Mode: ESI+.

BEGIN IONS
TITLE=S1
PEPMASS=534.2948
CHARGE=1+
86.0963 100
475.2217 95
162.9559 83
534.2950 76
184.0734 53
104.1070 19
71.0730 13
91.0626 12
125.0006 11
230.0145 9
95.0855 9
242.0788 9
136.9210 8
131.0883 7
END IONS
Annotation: Likely formula C24H50NO7P ([M+K]+, ion C24H50KNO7P+). Likely class: Glycerophospholipids. Confidence 0.96. Elutes at 450 s.
Peak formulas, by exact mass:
- 86.0963 C5H12N+
- 95.0855 C7H11+
- 104.1070 C5H14NO+
- 162.9559 C2H5KO4P+
- 475.2217 C21H41KO7P+
- 534.2950 precursor

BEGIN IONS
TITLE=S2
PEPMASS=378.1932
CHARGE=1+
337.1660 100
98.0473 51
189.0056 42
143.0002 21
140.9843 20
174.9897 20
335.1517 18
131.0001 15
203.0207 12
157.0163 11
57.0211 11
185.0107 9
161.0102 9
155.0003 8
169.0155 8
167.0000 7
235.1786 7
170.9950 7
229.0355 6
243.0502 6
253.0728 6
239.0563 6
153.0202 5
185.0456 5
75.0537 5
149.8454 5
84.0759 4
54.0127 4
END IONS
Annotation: Reads as metal adduct ion. Confidence 0.69. Elutes at 524 s.

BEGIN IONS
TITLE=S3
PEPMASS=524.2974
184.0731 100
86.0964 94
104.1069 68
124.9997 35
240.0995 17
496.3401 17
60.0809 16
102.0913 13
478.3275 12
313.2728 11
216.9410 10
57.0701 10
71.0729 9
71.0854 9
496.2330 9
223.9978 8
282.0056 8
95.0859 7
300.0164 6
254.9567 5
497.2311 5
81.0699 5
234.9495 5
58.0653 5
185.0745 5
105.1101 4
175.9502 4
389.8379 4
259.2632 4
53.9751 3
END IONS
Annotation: Tentatively the lipid PC 16:1;O (C24H46NO9P, [M+H]+). Confidence 0.70. Elutes at 449 s.
Peak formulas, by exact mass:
- 57.0701 C4H9+
- 58.0653 C3H8N+
- 60.0809 C3H10N+
- 71.0854 C5H11+
- 81.0699 C6H9+
- 86.0964 C5H12N+
- 95.0859 C7H11+
- 102.0913 C5H12NO+
- 104.1069 C5H14NO+
- 124.9997 C2H6O4P+
- 184.0731 C5H15NO4P+
- 240.0995 C8H19NO5P+
- 259.2632 C16H35O2+
- 313.2728 C19H37O3+

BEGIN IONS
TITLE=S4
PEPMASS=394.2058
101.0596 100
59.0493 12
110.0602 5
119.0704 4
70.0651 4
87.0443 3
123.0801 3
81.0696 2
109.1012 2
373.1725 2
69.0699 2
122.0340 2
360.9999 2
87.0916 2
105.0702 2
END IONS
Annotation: By mass alone: 101.0596 C5H9O2+, 59.0493 C3H7O+. Candidate ion formulas, none certain: C17H32NO9+ (85% of fragment height). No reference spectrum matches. Elutes at 318 s.

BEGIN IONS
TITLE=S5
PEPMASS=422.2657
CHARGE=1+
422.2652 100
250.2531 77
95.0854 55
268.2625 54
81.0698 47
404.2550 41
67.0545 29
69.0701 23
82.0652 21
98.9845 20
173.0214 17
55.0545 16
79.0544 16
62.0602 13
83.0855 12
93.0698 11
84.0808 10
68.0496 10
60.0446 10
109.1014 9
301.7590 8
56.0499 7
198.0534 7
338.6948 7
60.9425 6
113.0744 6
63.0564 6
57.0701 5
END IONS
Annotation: Ion formula probably C20H41NO6P+. Confidence 0.69. Elutes at 430 s.
Peak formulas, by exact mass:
- 55.0545 C4H7+
- 56.0499 C3H6N+
- 57.0701 C4H9+
- 60.0446 C2H6NO+
- 62.0602 C2H8NO+
- 67.0545 C5H7+
- 68.0496 C4H6N+
- 69.0701 C5H9+
- 79.0544 C6H7+
- 81.0698 C6H9+
- 82.0652 C5H8N+
- 83.0855 C6H11+
- 84.0808 C5H10N+
- 93.0698 C7H9+
- 95.0854 C7H11+
- 98.9845 H4O4P+
- 109.1014 C8H13+
- 173.0214 C3H10O6P+
- 198.0534 C5H13NO5P+
- 250.2531 C17H32N+
- 268.2625 C17H34NO+
- 404.2550 C20H39NO5P+
- 422.2652 precursor

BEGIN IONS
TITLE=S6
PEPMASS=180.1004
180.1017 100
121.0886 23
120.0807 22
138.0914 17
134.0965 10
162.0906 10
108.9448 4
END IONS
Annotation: Mass differences fit H2O to 162.0906. By mass alone: 138.0914 C8H12NO+, 134.0965 C9H12N+, 120.0807 C8H10N+. Often a marker: 120.0807 (phenylalanine immonium); isomers are possible. No formula scored well. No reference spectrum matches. Elutes at 368 s.

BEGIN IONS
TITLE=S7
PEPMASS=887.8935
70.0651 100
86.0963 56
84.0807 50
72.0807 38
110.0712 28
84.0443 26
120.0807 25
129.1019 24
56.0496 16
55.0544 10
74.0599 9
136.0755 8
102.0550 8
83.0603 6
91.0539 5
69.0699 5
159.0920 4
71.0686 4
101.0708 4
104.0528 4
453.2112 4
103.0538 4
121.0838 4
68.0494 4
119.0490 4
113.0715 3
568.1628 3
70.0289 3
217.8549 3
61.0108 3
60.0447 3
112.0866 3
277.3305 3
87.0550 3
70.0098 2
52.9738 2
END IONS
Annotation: By mass alone: 136.0755 C8H10NO+, 129.1019 C6H13N2O+, 120.0807 C8H10N+, 110.0712 C5H8N3+, 102.0550 C4H8NO2+, 91.0539 C7H7+, 86.0963 C5H12N+, 84.0807 C5H10N+, 84.0443 C4H6NO+, 83.0603 C4H7N2+, 74.0599 C3H8NO+, 72.0807 C4H10N+, 70.0651 C4H8N+, 69.0699 C5H9+, 56.0496 C3H6N+, 55.0544 C4H7+. Often a marker: 120.0807 (phenylalanine immonium), 110.0712 (histidine immonium), 86.0963 (leucine or isoleucine immonium); isomers are possible. No formula scored well. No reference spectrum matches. Elutes at 311 s.

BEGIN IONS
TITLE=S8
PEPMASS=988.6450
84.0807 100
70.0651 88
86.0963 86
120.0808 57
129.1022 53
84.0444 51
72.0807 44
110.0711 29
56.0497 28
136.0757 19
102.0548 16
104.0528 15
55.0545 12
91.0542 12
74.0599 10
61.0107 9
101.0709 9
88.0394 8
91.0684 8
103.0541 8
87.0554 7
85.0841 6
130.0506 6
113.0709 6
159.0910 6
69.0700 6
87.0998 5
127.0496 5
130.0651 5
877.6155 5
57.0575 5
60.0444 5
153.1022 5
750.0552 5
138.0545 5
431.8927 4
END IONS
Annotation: By mass alone: 159.0910 C10H11N2+, 136.0757 C8H10NO+, 130.0651 C9H8N+, 129.1022 C6H13N2O+, 127.0496 C5H7N2O2+, 120.0808 C8H10N+, 113.0709 C5H9N2O+, 110.0711 C5H8N3+, 103.0541 C8H7+, 102.0548 C4H8NO2+, 101.0709 C4H9N2O+, 91.0542 C7H7+, 88.0394 C3H6NO2+, 87.0554 C3H7N2O+, 86.0963 C5H12N+, 84.0807 C5H10N+, 84.0444 C4H6NO+, 74.0599 C3H8NO+, 72.0807 C4H10N+, 70.0651 C4H8N+, 69.0700 C5H9+, 56.0497 C3H6N+, 55.0545 C4H7+. Often a marker: 136.0757 (tyrosine immonium), 120.0808 (phenylalanine immonium), 110.0711 (histidine immonium); isomers are possible. No formula scored well. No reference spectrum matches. Elutes at 319 s.

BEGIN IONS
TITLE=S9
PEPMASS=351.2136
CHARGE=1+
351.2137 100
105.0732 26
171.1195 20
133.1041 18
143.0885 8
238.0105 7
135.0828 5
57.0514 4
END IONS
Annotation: The ion is C18H32NaO5+. This ion alone may not settle the call. Elutes at 375 s.

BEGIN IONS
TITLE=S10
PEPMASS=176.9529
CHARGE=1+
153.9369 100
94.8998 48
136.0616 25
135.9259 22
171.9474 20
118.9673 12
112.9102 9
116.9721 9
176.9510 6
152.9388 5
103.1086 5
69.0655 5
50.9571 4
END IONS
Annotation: Reads as inorganic or metal-containing ion. Confidence 0.80. Elutes at 540 s.

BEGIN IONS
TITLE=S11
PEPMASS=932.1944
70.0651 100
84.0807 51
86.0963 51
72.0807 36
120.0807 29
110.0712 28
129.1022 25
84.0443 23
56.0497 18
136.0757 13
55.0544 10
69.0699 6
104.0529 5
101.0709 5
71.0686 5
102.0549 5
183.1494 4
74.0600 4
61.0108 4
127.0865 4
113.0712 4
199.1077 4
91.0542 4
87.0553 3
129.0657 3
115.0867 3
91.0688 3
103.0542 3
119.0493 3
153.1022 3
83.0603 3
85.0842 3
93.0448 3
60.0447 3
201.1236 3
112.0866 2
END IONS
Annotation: By mass alone: 136.0757 C8H10NO+, 129.1022 C6H13N2O+, 120.0807 C8H10N+, 110.0712 C5H8N3+, 101.0709 C4H9N2O+, 86.0963 C5H12N+, 84.0807 C5H10N+, 84.0443 C4H6NO+, 72.0807 C4H10N+, 70.0651 C4H8N+, 69.0699 C5H9+, 56.0497 C3H6N+, 55.0544 C4H7+. Often a marker: 120.0807 (phenylalanine immonium), 110.0712 (histidine immonium), 86.0963 (leucine or isoleucine immonium); isomers are possible. No formula scored well. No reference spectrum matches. Elutes at 314 s.

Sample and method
Source: Mus musculus
Mass spectrometer: Q Exactive
Sample metadata: genotype: wild type; extract: 70% methanol; material: cecum
Study: BAAT knockout mouse metabolome
Accession: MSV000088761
